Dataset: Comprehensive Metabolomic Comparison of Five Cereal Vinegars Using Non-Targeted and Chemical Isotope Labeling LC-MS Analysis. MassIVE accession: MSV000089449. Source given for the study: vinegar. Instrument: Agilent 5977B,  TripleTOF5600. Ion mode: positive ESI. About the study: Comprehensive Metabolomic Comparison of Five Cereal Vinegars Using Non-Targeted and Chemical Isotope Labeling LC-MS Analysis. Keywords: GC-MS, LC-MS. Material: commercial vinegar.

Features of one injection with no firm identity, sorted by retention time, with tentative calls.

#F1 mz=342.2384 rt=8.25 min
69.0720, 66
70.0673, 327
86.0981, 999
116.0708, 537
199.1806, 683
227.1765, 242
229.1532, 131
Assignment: Composition C17H32N3O4+; not identified further. Likely class: Carboxylic acids and derivatives. Estimated probability 1.00.
Peaks: 116.0708: C5H10NO2+; 199.1806: C11H23N2O+; 227.1765: C12H23N2O2+; 229.1532: C11H21N2O3+

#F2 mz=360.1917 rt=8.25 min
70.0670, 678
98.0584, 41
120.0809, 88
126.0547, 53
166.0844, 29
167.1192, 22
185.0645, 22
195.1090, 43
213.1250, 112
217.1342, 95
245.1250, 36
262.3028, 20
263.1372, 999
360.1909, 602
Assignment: Tentatively Pro-Pro-Phe, O=C(O)C(Cc1ccccc1)NC(=O)C1CCCN1C(=O)C1CCCN1 or a related isomer (C19H25N3O4, [M+H]+). Likely class: Polypeptides. Estimated probability 0.57.
Ranked candidates for C19H25N3O4 [M+H]+: Pro-Pro-Phe, O=C(O)C(Cc1ccccc1)NC(=O)C1CCCN1C(=O)C1CCCN1 (57%); Pro-Phe-Pro, O=C(NC(Cc1ccccc1)C(=O)N1CCCC1C(=O)O)C1CCCN1 (4%); something else (39%)
Peaks: 120.0809: C8H10N+; 126.0547: C6H8NO2+; 213.1250: C10H17N2O3+; 217.1342: C13H17N2O+; 263.1372: C14H19N2O3+ loss of C5H7NO; 360.1909: C19H26N3O4+ (precursor)

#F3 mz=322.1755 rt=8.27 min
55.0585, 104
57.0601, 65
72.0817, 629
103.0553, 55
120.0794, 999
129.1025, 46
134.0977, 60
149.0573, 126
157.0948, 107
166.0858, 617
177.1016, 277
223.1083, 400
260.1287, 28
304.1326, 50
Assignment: [M+H]+ of C16H23N3O4; probably Val-Gly-Phe, CC(C)C(N)C(=O)NCC(=O)NC(Cc1ccccc1)C(=O)O or a near isomer. Likely class: Polypeptides. Estimated probability 0.70.
Ranked candidates for C16H23N3O4 [M+H]+: Val-Gly-Phe, CC(C)C(N)C(=O)NCC(=O)NC(Cc1ccccc1)C(=O)O (70%); something else (30%)
Peaks: 72.0817: C4H10N+; 103.0553: C8H7+; 129.1025: C6H13N2O+; 134.0977: C9H12N+; 166.0858: C9H12NO2+; 177.1016: C10H13N2O+; 223.1083: C11H15N2O3+ loss of C5H9NO

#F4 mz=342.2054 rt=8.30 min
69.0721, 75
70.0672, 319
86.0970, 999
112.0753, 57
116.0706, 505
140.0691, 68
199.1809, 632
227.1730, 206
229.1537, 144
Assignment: Best ion formula, uncertain: C16H28N3O5+. Estimated probability 0.73.
Peaks: 86.0970: C5H12N+; 112.0753: C6H10NO+; 116.0706: C5H10NO2+; 199.1809: C11H23N2O+; 229.1537: C11H21N2O3+

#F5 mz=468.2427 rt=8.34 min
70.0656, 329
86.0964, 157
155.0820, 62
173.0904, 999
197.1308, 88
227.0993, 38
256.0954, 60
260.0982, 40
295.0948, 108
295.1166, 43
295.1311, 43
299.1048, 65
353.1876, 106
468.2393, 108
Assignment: Best ion formula, uncertain: C21H34N5O7+. This scan alone may not settle the call. Estimated probability 0.74.
Peaks: 70.0656: C4H8N+; 86.0964: C5H12N+; 155.0820: C7H11N2O2+; 260.0982: C8H14N5O5+; 295.1166: C15H19O6+

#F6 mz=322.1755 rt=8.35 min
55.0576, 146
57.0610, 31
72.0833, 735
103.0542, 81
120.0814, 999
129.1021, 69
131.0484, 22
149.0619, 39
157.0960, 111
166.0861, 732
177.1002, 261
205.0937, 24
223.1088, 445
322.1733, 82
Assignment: [M+H]+ of C16H23N3O4; probably Val-Gly-Phe, CC(C)C(N)C(=O)NCC(=O)NC(Cc1ccccc1)C(=O)O or a near isomer. Likely class: Polypeptides. Estimated probability 0.71.
Ranked candidates for C16H23N3O4 [M+H]+: Val-Gly-Phe, CC(C)C(N)C(=O)NCC(=O)NC(Cc1ccccc1)C(=O)O (71%); something else (29%)
Peaks: 103.0542: C8H7+; 120.0814: C8H10N+; 129.1021: C6H13N2O+; 157.0960: C7H13N2O2+; 166.0861: C9H12NO2+; 223.1088: C11H15N2O3+ loss of C5H9NO; 322.1733: C16H24N3O4+ (precursor)

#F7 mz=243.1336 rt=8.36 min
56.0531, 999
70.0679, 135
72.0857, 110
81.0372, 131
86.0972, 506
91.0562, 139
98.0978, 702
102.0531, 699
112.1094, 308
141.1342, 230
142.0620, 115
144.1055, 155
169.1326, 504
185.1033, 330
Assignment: Composition C11H19N2O4+; not identified further. This scan alone may not settle the call. Some main peaks are unassigned, so the spectrum may be mixed.

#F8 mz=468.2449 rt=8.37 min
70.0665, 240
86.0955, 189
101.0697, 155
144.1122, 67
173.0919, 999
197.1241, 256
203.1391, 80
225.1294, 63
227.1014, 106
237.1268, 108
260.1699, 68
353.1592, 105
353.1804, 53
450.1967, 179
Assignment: Best ion formula, uncertain: C21H34N5O7+. This scan alone may not settle the call. Estimated probability 0.76.
Peaks: 70.0665: C4H8N+; 86.0955: C5H12N+; 144.1122: C6H14N3O+; 173.0919: C7H13N2O3+; 197.1241: C5H17N4O4+; 203.1391: C9H19N2O3+; 237.1268: C17H17O+; 260.1699: C10H22N5O3+; 353.1804: C16H25N4O5+

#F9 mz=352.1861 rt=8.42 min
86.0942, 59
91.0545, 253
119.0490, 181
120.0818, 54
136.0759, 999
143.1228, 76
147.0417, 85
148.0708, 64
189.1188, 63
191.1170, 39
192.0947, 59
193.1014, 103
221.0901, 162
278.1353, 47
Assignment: Tentatively Tyr-Gly-Leu, CC(C)CC(NC(=O)CNC(=O)C(N)Cc1ccc(O)cc1)C(=O)O or a related isomer (C17H25N3O5, [M+H]+). Estimated probability 0.52.
Ranked candidates for C17H25N3O5 [M+H]+: Tyr-Gly-Leu, CC(C)CC(NC(=O)CNC(=O)C(N)Cc1ccc(O)cc1)C(=O)O (24%); Tyr-Gly-Ile, CCC(C)C(NC(=O)CNC(=O)C(N)Cc1ccc(O)cc1)C(=O)O (7%); something else (69%)
Peaks: 91.0545: C7H7+; 119.0490: C8H7O+; 120.0818: C8H10N+; 136.0759: C8H10NO+; 148.0708: C4H10N3O3+; 193.1014: C15H13+

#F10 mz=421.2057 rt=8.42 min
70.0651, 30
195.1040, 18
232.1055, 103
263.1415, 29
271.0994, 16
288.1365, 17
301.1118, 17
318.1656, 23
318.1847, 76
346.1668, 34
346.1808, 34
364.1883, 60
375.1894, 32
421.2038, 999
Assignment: C18H30N4NaO6+; most likely C18H30N4O6 as [M+Na]+. No structure assigned. Likely class: Polypeptides. Another ion of the same compound would help confirm this. Estimated probability 0.80.
Peaks: 70.0651: C4H8N+; 232.1055: C10H15N3NaO2+; 271.0994: C8H16N4NaO5+; 301.1118: C9H18N4NaO6+; 364.1883: C18H26N3O5+ loss of H4NNaO; 421.2038: C18H30N4NaO6+ (precursor)

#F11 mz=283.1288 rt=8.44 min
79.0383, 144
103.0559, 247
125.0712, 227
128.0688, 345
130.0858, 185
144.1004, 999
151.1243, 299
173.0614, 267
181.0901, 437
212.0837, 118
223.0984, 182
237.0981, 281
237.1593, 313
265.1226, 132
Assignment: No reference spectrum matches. Tentative formulas, best first: C14H15N6O+ 0.12. Small ions: 151.1243 C9H15N2+, 79.0383 C2H7O3+.

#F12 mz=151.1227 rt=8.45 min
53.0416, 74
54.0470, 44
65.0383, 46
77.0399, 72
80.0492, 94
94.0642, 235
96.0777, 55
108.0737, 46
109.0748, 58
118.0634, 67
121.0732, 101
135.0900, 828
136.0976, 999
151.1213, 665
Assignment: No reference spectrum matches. Formula: undetermined. Small ions: 136.0976 C5H14NO3+, 80.0492 C5H6N+.

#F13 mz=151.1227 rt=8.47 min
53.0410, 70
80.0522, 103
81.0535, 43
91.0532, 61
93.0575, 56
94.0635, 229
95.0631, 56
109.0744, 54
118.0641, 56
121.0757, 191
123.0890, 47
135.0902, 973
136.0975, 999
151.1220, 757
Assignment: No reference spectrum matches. Formula: undetermined. Small ions: 136.0975 C5H14NO3+, 121.0757 C7H9N2+.

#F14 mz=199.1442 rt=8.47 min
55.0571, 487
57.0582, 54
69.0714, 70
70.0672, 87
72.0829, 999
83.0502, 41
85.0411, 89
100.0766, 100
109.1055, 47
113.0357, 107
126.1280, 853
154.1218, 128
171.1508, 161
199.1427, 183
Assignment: Composition C10H19N2O2+; not identified further. This scan alone may not settle the call.

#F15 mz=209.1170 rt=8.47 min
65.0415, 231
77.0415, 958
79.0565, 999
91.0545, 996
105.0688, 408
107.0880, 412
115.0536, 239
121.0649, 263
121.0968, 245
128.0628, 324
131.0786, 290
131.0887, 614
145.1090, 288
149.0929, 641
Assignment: Composition C12H17O3+; not identified further. Some main peaks are unassigned, so the spectrum may be mixed.
